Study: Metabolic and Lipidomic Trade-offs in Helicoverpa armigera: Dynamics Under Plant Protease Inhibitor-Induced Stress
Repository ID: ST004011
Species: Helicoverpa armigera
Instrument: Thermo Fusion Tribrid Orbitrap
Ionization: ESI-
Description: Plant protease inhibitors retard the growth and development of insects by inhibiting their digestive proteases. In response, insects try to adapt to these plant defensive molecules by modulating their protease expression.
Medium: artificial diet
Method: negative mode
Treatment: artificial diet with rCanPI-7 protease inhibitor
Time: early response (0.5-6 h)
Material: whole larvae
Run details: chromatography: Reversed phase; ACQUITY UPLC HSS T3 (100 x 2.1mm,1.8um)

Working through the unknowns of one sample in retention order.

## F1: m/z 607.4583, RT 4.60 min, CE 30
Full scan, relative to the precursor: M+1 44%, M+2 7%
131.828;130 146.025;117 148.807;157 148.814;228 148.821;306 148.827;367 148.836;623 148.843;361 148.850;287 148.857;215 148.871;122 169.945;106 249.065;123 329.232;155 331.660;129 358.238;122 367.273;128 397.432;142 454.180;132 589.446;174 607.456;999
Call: Losses from the precursor: H2O to 589.446. Tentative composition C36H63O7-. A better scan would help confirm this. Much of the strong signal is not assigned to this ion.

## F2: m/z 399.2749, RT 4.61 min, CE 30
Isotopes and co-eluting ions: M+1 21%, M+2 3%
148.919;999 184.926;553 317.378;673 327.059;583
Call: Tentative composition C22H39O6-. Much of the strong signal is not assigned to this ion.

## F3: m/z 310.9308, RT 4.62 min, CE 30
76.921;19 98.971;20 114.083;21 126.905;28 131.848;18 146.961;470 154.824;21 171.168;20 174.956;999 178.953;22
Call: Likely inorganic or metal-containing ion. A better scan would help confirm this. The spectrum may be mixed.

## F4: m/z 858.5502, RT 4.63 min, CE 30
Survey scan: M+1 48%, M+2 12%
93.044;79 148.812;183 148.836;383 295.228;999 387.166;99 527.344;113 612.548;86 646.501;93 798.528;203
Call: Losses from the precursor: C2H4O2 to 798.528. Assigned ions: 798.528 C43H77NO10P-, 387.166 C18H27O9-, 295.228 C18H31O3-. Likely the lipid PC 36:4;O2 (C44H80NO10P, [M+HCOO]-).

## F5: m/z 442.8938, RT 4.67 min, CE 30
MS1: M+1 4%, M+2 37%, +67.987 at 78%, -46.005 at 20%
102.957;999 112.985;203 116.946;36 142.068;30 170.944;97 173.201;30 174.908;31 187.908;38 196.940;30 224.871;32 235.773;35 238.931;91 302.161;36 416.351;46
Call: Likely inorganic or metal-containing ion.

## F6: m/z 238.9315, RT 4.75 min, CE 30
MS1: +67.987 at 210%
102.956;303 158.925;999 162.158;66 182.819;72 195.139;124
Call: Likely inorganic or metal-containing ion. A better scan would help confirm this.

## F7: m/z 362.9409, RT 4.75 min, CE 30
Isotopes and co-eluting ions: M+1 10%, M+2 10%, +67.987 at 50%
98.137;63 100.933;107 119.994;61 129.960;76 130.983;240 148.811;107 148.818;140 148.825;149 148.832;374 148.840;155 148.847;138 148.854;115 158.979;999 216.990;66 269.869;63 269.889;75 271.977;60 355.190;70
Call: Likely inorganic or metal-containing ion.

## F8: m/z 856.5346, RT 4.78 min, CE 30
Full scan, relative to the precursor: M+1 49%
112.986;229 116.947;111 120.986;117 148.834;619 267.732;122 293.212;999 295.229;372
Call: [M+HCOO]- of C44H78NO10P; a weak lead is CCCCCC1OC1CC=CCCCCCCCC(=O)OC(COC(=O)CCCCCCCCc1oc(CCC)c(C)c1C)COP(=O)([O-])OCC[N+](C)(C)C or something close to it.

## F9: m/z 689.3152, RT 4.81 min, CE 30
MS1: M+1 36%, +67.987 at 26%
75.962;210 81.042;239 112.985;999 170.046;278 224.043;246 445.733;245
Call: Candidate ion formulas, none certain: C39H44F3N4O2S-, score 0.16. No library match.

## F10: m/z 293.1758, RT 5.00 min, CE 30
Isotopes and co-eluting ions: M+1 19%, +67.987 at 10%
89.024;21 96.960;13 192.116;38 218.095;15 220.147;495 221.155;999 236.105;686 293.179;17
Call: Candidate ion formulas, none certain: C17H25O4-, score 0.88. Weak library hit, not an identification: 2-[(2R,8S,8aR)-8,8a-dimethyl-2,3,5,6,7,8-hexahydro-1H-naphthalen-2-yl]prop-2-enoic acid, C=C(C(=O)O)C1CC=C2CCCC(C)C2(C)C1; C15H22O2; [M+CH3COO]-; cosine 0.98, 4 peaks.

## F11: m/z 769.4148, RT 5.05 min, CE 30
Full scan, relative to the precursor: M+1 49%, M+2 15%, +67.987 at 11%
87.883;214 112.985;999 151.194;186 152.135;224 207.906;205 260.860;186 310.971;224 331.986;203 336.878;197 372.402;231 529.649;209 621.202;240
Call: Composition C41H60F3O10-; not identified further. This ion alone may not settle the call. Much of the strong signal is not assigned to this ion.

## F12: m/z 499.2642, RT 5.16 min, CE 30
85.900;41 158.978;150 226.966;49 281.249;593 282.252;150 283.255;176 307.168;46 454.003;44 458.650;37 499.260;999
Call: C26H41O7S-; most likely C26H42O7S as [M-H]-. No structure assigned. The selected precursor is its M+2 isotope peak. The spectrum may be mixed.

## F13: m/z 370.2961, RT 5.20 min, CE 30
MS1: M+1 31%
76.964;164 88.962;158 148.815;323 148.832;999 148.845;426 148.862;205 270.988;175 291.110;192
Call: Tentative composition C21H40NO4-. A better scan would help confirm this. Much of the strong signal is not assigned to this ion.

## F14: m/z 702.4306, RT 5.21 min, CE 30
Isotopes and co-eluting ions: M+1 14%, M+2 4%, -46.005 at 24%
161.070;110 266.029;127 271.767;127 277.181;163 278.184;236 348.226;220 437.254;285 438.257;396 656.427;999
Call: Losses from the precursor: CH2O2 to 656.427. Composition C40H61O10-; not identified further. The selected precursor is its M+1 isotope peak.

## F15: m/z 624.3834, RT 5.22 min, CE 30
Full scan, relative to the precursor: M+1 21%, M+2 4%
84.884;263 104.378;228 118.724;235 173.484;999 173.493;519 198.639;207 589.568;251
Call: Tentative composition C34H55O10-. The selected precursor is its M+1 isotope peak.

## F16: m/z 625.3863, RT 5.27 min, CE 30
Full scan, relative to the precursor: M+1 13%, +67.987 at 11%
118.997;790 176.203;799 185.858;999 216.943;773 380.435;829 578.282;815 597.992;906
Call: Tentative composition C34H55O10-. The selected precursor is its M+2 isotope peak.
